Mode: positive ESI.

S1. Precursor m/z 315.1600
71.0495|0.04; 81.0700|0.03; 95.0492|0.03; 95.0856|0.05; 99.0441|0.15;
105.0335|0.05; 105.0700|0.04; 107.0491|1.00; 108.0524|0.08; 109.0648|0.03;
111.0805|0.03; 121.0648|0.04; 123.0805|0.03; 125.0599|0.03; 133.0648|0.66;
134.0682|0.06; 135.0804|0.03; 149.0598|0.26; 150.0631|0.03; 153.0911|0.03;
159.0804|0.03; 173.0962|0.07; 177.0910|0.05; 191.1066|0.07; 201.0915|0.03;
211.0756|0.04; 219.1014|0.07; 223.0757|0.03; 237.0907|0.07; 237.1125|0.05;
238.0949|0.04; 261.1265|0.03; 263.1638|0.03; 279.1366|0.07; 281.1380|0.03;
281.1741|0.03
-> [M+H]+ of C19H22O4; probably Platyphyllonol, O=C(CCc1ccc(O)cc1)CC(O)CCc1ccc(O)cc1 or a near isomer. Estimated probability 0.70. It comes off at 138 s.
Fragment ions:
  95.0856 = C7H11+
  99.0441 = C5H7O2+
  105.0335 = C7H5O+
  107.0491 = C7H7O+
  133.0648 = C9H9O+
  149.0598 = C9H9O2+
  173.0962 = C12H13O+
  177.0910 = C11H13O2+
  191.1066 = C12H15O2+
  211.0756 = C14H11O2+
  219.1014 = C13H15O3+ loss of C6H8O
  237.0907 = C16H13O2+ loss of C3H10O2
  237.1125 = C13H17O4+ loss of C6H6
Chance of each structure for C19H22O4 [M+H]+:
  Platyphyllonol, O=C(CCc1ccc(O)cc1)CC(O)CCc1ccc(O)cc1: 0.33
  not listed: 0.67

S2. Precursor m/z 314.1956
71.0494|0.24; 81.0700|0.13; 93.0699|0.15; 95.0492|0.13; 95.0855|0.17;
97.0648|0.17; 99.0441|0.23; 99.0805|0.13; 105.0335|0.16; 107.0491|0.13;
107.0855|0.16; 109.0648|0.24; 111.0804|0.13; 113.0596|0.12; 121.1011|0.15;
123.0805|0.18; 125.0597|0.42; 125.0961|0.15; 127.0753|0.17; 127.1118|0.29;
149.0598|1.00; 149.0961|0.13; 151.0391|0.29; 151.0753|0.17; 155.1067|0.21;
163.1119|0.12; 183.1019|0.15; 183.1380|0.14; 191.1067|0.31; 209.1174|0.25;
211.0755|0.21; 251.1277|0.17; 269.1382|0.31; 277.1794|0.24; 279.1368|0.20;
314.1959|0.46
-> Best ion formula, uncertain: C16H28NO5+. Estimated probability 0.69. It comes off at 135 s.
Fragment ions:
  71.0494 = C4H7O+
  81.0700 = C6H9+
  93.0699 = C7H9+
  95.0492 = C6H7O+
  95.0855 = C7H11+
  97.0648 = C6H9O+
  99.0441 = C5H7O2+
  99.0805 = C6H11O+
  105.0335 = C7H5O+
  107.0491 = C7H7O+
  107.0855 = C8H11+
  109.0648 = C7H9O+
  111.0804 = C7H11O+
  113.0596 = C6H9O2+
  121.1011 = C9H13+
  125.0597 = C7H9O2+
  125.0961 = C8H13O+
  127.0753 = C7H11O2+
  127.1118 = C8H15O+
  149.0598 = C9H9O2+
  149.0961 = C10H13O+
  151.0391 = C8H7O3+
  151.0753 = C9H11O2+
  155.1067 = C9H15O2+
  163.1119 = C11H15O+
  183.1019 = C10H15O3+
  183.1380 = C11H19O2+
  209.1174 = C12H17O3+
  251.1277 = C14H19O4+ loss of C2H9NO
  269.1382 = C14H21O5+ loss of C2H7N
  314.1959 = C16H28NO5+ (precursor)

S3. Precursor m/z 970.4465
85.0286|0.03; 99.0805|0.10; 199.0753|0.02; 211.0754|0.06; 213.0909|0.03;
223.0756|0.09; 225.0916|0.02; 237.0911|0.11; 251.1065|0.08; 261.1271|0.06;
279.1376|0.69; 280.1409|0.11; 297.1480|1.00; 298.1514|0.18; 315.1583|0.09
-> Ion C50H68NO18+, likely [2M+NH4]+ of C25H32O9; structure open. Another ion of the same compound would help confirm this. Estimated probability 0.82. It comes off at 141 s.
Fragment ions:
  99.0805 = C6H11O+
  211.0754 = C14H11O2+
  223.0756 = C15H11O2+
  237.0911 = C16H13O2+
  251.1065 = C17H15O2+
  261.1271 = C19H17O+
  279.1376 = C19H19O2+
  297.1480 = C19H21O3+
  315.1583 = C19H23O4+

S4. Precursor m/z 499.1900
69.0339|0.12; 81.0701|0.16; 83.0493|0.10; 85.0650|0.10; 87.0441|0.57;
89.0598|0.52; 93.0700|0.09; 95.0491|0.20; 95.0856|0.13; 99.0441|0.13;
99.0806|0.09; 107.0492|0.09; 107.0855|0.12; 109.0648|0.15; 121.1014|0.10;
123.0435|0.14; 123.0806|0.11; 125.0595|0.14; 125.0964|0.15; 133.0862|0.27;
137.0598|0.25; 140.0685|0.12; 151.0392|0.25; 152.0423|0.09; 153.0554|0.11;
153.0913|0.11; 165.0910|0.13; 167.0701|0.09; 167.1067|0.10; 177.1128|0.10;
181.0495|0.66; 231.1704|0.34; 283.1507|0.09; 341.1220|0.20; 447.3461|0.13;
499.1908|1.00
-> Candidate ion formulas, none certain: C26H31N2O6S+ 0.21. Small ions: 153.0554 C8H9O3+, 133.0862 C6H13O3+, 125.0964 C8H13O+, 121.1014 C9H13+, 109.0648 C7H9O+, 107.0855 C8H11+, 107.0492 C7H7O+, 99.0806 C6H11O+, 99.0441 C5H7O2+, 95.0856 C7H11+, 95.0491 C6H7O+, 93.0700 C7H9+, 89.0598 C4H9O2+, 87.0441 C4H7O2+, 85.0650 C5H9O+, 83.0493 C5H7O+, 81.0701 C6H9+, 69.0339 C4H5O+. Commonly read as 133.0862 (polyethylene glycol unit), 89.0598 (polyethylene glycol unit), though other structures fit. It comes off at 138 s.

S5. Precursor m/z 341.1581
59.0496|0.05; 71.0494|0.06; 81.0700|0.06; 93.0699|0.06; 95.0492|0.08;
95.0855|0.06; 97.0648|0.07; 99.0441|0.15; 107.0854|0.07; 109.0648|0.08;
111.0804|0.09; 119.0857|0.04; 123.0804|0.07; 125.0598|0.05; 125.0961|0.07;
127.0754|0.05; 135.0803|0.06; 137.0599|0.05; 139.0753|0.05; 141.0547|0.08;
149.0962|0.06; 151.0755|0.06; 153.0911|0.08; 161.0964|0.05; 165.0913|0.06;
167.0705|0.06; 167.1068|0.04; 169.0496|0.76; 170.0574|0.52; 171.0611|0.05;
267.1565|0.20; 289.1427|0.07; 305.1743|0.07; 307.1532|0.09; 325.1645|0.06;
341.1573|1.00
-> Best ion formula, uncertain: C15H26NaO7+. Another ion of the same compound would help confirm this. Estimated probability 0.88. It comes off at 138 s.
Fragment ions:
  59.0496 = C3H7O+
  71.0494 = C4H7O+
  81.0700 = C6H9+
  93.0699 = C7H9+
  95.0492 = C6H7O+
  95.0855 = C7H11+
  97.0648 = C6H9O+
  99.0441 = C5H7O2+
  107.0854 = C8H11+
  109.0648 = C7H9O+
  111.0804 = C7H11O+
  119.0857 = C9H11+
  125.0598 = C7H9O2+
  125.0961 = C8H13O+
  127.0754 = C7H11O2+
  135.0803 = C9H11O+
  137.0599 = C8H9O2+
  139.0753 = C8H11O2+
  141.0547 = C7H9O3+
  149.0962 = C10H13O+
  151.0755 = C9H11O2+
  153.0911 = C9H13O2+
  161.0964 = C11H13O+
  165.0913 = C10H13O2+
  167.0705 = C9H11O3+
  167.1068 = C10H15O2+
  169.0496 = C8H9O4+
  170.0574 = C8H10O4+•
  267.1565 = C13H24NaO4+ loss of C2H2O3
  341.1573 = C15H26NaO7+ (precursor)

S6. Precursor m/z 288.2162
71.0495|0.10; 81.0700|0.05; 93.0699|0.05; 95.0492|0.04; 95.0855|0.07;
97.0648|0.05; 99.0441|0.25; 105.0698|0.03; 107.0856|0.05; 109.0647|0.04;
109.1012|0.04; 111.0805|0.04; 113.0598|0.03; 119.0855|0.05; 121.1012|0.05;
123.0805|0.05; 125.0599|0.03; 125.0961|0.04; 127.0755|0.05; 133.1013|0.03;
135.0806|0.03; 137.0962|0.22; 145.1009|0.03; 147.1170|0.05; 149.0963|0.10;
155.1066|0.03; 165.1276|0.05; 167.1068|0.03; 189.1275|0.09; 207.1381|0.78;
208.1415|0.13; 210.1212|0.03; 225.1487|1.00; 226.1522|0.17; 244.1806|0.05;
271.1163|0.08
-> Ion C15H30NO4+, likely [M+NH4]+ of C15H26O4; structure open. Estimated probability 0.84. It comes off at 137 s.
Fragment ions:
  71.0495 = C4H7O+
  81.0700 = C6H9+
  93.0699 = C7H9+
  95.0492 = C6H7O+
  95.0855 = C7H11+
  97.0648 = C6H9O+
  99.0441 = C5H7O2+
  107.0856 = C8H11+
  109.0647 = C7H9O+
  109.1012 = C8H13+
  119.0855 = C9H11+
  121.1012 = C9H13+
  125.0961 = C8H13O+
  127.0755 = C7H11O2+
  137.0962 = C9H13O+
  147.1170 = C11H15+
  149.0963 = C10H13O+
  189.1275 = C13H17O+ loss of C2H13NO3
  207.1381 = C13H19O2+ loss of C2H11NO2
  225.1487 = C13H21O3+ loss of C2H9NO

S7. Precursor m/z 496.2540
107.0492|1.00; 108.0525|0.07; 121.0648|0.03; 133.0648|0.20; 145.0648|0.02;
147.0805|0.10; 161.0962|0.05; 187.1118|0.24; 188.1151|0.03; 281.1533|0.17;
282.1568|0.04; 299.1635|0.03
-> [M+NH4]+ of C25H34O9; a weak lead is OCC1OC(OC(CCc2ccc(O)cc2)CC(O)CCc2ccc(O)cc2)C(O)C(O)C1O or something close to it. Estimated probability 0.52. It comes off at 135 s.
Fragment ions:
  107.0492 = C7H7O+
  133.0648 = C9H9O+
  147.0805 = C10H11O+
  161.0962 = C11H13O+
  187.1118 = C13H15O+
Chance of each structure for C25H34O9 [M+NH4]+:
  OCC1OC(OC(CCc2ccc(O)cc2)CC(O)CCc2ccc(O)cc2)C(O)C(O)C1O: 0.52
  OCC1OC(OC(CCc2ccc(O)cc2)C(O)CCCc2ccc(O)cc2)C(O)C(O)C1O: 0.06
  not listed: 0.42

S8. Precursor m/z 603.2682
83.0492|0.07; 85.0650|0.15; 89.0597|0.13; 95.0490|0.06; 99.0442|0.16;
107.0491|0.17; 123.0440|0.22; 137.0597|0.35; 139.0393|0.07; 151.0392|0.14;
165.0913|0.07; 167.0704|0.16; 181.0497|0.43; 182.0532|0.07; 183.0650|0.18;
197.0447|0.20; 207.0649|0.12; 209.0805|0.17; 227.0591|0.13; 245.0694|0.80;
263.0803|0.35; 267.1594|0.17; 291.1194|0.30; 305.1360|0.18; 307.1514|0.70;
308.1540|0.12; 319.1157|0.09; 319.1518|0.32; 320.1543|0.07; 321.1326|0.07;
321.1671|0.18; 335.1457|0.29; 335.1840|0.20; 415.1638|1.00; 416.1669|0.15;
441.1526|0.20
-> Candidate ion formulas, none certain: C32H40N2NaO8+ 0.12. Small ions: 139.0393 C7H7O3+, 107.0491 C7H7O+, 99.0442 C5H7O2+, 89.0597 C4H9O2+, 85.0650 C5H9O+, 83.0492 C5H7O+. It comes off at 136 s.

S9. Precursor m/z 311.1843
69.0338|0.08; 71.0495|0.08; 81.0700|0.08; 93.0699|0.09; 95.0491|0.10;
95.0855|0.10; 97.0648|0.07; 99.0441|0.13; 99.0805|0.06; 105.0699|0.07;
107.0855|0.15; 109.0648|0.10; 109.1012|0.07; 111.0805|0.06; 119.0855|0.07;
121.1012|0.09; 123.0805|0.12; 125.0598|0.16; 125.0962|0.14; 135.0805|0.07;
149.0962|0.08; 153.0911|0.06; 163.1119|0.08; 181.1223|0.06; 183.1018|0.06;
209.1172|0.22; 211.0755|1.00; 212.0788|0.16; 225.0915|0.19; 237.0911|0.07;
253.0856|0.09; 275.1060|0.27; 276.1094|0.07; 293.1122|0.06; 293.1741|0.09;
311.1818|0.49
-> Ion formula C17H27O5+; adduct and structure open. Another ion of the same compound would help confirm this. Much of the strong signal is not assigned to this ion. It comes off at 137 s.

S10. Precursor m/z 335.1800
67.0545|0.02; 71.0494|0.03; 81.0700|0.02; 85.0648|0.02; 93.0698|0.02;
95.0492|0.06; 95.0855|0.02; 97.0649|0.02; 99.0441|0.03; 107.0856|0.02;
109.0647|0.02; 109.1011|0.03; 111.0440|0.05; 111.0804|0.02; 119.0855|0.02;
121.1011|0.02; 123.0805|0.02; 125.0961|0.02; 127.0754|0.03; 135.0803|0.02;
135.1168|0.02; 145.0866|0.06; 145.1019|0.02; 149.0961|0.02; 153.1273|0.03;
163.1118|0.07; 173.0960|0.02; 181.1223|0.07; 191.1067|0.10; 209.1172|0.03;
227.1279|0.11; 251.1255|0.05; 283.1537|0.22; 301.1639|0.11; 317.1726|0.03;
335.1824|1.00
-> Small ions: 163.1118 C11H15O+, 149.0961 C10H13O+, 145.1019 C11H13+, 145.0866 C7H13O3+, 135.1168 C10H15+, 127.0754 C7H11O2+, 125.0961 C8H13O+, 121.1011 C9H13+, 119.0855 C9H11+, 111.0804 C7H11O+, 111.0440 C6H7O2+, 109.1011 C8H13+, 107.0856 C8H11+, 99.0441 C5H7O2+, 97.0649 C6H9O+, 95.0855 C7H11+, 95.0492 C6H7O+, 93.0698 C7H9+, 85.0648 C5H9O+, 81.0700 C6H9+, 71.0494 C4H7O+, 67.0545 C5H7+. It comes off at 138 s.

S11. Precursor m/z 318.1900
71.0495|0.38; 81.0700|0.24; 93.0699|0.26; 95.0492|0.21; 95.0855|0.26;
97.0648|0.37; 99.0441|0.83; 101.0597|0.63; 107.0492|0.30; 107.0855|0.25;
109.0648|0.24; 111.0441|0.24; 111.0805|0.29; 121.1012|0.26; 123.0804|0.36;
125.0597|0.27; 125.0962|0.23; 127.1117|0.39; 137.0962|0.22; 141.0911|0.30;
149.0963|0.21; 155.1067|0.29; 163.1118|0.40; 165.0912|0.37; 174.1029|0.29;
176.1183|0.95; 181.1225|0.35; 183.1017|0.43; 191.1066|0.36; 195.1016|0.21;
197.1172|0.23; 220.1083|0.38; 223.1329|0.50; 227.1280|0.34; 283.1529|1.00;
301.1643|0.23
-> Ion C15H28NO6+, likely [M+NH4]+ of C15H24O6; structure open. Estimated probability 0.93. It comes off at 138 s.
Fragment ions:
  71.0495 = C4H7O+
  81.0700 = C6H9+
  93.0699 = C7H9+
  95.0492 = C6H7O+
  95.0855 = C7H11+
  97.0648 = C6H9O+
  99.0441 = C5H7O2+
  101.0597 = C5H9O2+
  107.0492 = C7H7O+
  107.0855 = C8H11+
  109.0648 = C7H9O+
  111.0441 = C6H7O2+
  111.0805 = C7H11O+
  121.1012 = C9H13+
  125.0597 = C7H9O2+
  125.0962 = C8H13O+
  127.1117 = C8H15O+
  137.0962 = C9H13O+
  141.0911 = C8H13O2+
  149.0963 = C10H13O+
  155.1067 = C9H15O2+
  163.1118 = C11H15O+
  165.0912 = C10H13O2+
  181.1225 = C11H17O2+
  183.1017 = C10H15O3+
  191.1066 = C12H15O2+
  197.1172 = C11H17O3+
  223.1329 = C13H19O3+ loss of C2H9NO3
  227.1280 = C12H19O4+ loss of C3H9NO2
  301.1643 = C15H25O6+ loss of NH3

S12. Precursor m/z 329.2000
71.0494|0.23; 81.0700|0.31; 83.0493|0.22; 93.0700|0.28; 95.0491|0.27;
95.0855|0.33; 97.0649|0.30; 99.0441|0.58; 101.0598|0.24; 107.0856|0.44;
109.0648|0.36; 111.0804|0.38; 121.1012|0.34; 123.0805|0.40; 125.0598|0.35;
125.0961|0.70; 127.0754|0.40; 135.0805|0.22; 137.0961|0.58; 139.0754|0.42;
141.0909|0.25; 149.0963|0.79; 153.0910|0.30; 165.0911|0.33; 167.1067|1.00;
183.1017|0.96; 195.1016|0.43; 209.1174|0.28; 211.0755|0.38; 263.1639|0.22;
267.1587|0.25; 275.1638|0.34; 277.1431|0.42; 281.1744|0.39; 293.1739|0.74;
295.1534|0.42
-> Small ions: 149.0963 C10H13O+, 137.0961 C9H13O+, 135.0805 C9H11O+, 127.0754 C7H11O2+, 125.0961 C8H13O+, 125.0598 C7H9O2+, 121.1012 C9H13+, 111.0804 C7H11O+, 109.0648 C7H9O+, 107.0856 C8H11+, 101.0598 C5H9O2+, 99.0441 C5H7O2+, 97.0649 C6H9O+, 95.0855 C7H11+, 95.0491 C6H7O+, 93.0700 C7H9+, 83.0493 C5H7O+, 81.0700 C6H9+, 71.0494 C4H7O+. It comes off at 140 s.

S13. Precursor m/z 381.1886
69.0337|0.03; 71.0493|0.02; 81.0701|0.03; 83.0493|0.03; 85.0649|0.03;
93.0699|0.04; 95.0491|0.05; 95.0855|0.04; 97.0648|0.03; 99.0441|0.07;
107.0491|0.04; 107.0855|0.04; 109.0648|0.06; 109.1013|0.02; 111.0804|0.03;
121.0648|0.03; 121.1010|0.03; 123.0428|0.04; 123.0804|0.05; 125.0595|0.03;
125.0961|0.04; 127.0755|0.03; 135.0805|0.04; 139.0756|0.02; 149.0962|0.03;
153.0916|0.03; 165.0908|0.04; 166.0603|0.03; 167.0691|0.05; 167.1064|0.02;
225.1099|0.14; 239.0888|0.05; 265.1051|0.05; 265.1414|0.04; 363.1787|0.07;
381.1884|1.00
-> Ion C18H30NaO7+, likely [M+Na]+ of C18H30O7; structure open. Estimated probability 0.83. It comes off at 136 s.
Fragment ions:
  69.0337 = C4H5O+
  71.0493 = C4H7O+
  81.0701 = C6H9+
  83.0493 = C5H7O+
  85.0649 = C5H9O+
  93.0699 = C7H9+
  95.0491 = C6H7O+
  95.0855 = C7H11+
  97.0648 = C6H9O+
  99.0441 = C5H7O2+
  107.0491 = C7H7O+
  107.0855 = C8H11+
  109.0648 = C7H9O+
  109.1013 = C8H13+
  111.0804 = C7H11O+
  121.0648 = C8H9O+
  121.1010 = C9H13+
  123.0428 = C5H8NaO2+
  125.0595 = C7H9O2+
  125.0961 = C8H13O+
  127.0755 = C7H11O2+
  135.0805 = C9H11O+
  139.0756 = C8H11O2+
  149.0962 = C10H13O+
  153.0916 = C9H13O2+
  165.0908 = C10H13O2+
  167.1064 = C10H15O2+
  225.1099 = C10H18NaO4+
  239.0888 = C10H16NaO5+
  265.1051 = C12H18NaO5+
  265.1414 = C13H22NaO4+
  363.1787 = C18H28NaO6+ loss of H2O
  381.1884 = C18H30NaO7+ (precursor)

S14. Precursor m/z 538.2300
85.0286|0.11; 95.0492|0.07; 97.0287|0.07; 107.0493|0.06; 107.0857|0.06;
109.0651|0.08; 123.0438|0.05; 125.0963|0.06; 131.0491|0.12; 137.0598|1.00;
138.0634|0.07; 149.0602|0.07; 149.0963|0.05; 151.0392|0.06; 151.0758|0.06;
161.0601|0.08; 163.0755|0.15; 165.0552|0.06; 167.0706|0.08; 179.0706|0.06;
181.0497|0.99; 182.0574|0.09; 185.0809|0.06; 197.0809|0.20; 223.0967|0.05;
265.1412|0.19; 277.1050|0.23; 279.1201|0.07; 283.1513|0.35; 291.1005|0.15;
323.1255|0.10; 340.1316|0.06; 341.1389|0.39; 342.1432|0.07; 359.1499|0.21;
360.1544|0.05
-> Ion C26H36NO11+, likely [M+NH4]+ of C26H32O11; structure open. Estimated probability 0.87. It comes off at 139 s.
Fragment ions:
  85.0286 = C4H5O2+
  95.0492 = C6H7O+
  97.0287 = C5H5O2+
  107.0493 = C7H7O+
  107.0857 = C8H11+
  109.0651 = C7H9O+
  123.0438 = C7H7O2+
  125.0963 = C8H13O+
  131.0491 = C9H7O+
  137.0598 = C8H9O2+
  149.0602 = C9H9O2+
  149.0963 = C10H13O+
  151.0392 = C8H7O3+
  151.0758 = C9H11O2+
  161.0601 = C10H9O2+
  163.0755 = C10H11O2+
  165.0552 = C9H9O3+
  167.0706 = C9H11O3+
  179.0706 = C10H11O3+
  181.0497 = C9H9O4+
  185.0809 = C9H13O4+
  197.0809 = C10H13O4+
  223.0967 = C12H15O4+
  291.1005 = C19H15O3+
  341.1389 = C20H21O5+
  359.1499 = C20H23O6+
Chance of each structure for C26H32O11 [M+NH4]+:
  Matairesinoside, COc1cc(CC2COC(=O)C2Cc2ccc(OC3OC(CO)C(O)C(O)C3O)c(OC)c2)ccc1O: 0.25
  Symplocosin, COc1cc(C2OCC3C(c4ccc(OC5OC(CO)C(O)C(O)C5O)c(OC)c4)OCC23)ccc1O: 0.05
  Styraxlignolide d, COc1cc(CC2C(=O)OCC2Cc2ccc(OC3OC(CO)C(O)C(O)C3O)c(OC)c2)ccc1O: 0.04
  not listed: 0.66

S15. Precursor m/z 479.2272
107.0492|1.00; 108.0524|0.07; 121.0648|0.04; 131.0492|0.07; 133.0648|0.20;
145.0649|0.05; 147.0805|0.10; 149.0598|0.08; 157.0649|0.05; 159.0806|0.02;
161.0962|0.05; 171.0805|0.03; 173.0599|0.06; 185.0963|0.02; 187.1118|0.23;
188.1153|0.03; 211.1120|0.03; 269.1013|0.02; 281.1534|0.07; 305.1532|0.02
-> [M+H]+ of C25H34O9; a weak lead is OCC1OC(OC(CCc2ccc(O)cc2)CC(O)CCc2ccc(O)cc2)C(O)C(O)C1O or something close to it. Estimated probability 0.60. It comes off at 135 s.
Fragment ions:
  107.0492 = C7H7O+
  131.0492 = C9H7O+
  133.0648 = C9H9O+
  145.0649 = C10H9O+
  147.0805 = C10H11O+
  149.0598 = C9H9O2+
  157.0649 = C11H9O+
  161.0962 = C11H13O+
  173.0599 = C11H9O2+
  187.1118 = C13H15O+
  281.1534 = C19H21O2+
Chance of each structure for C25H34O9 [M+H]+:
  OCC1OC(OC(CCc2ccc(O)cc2)CC(O)CCc2ccc(O)cc2)C(O)C(O)C1O: 0.60
  OCC1OC(OC(CCCCc2ccc(O)c(O)c2)CCc2ccc(O)cc2)C(O)C(O)C1O: 0.05
  not listed: 0.35

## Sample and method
Source: Homo sapiens
Acquired on: Q Exactive
Study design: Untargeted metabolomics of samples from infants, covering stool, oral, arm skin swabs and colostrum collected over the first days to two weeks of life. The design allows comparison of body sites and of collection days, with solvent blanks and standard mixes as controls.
Material: oral cavity swab
Extract: ethanol-water (9:1)
Time: day 14
Method: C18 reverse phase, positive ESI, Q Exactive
Keywords: SEED, untargeted metabolomics, fecal
MassIVE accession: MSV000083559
